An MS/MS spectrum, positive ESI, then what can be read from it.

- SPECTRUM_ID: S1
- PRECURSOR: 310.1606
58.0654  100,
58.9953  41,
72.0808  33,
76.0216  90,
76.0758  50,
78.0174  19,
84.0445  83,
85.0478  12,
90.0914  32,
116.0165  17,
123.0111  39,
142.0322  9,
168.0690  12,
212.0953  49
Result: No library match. Formula: undetermined. By mass alone: 90.0914 C4H12NO+, 84.0445 C4H6NO+, 76.0758 C3H10NO+, 72.0808 C4H10N+, 58.0654 C3H8N+. Commonly read as 84.0445 (glutamate or glutamine fragment), though other structures fit. Eluted at 9.3 min.

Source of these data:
Species: Escherichia coli
Acquired on: Exactive (Thermo Scientific)
Project: MetaboLights MTBLS464 - GNPS Untargeted Metabolomics To Ascertain Antibiotic Modes of Action
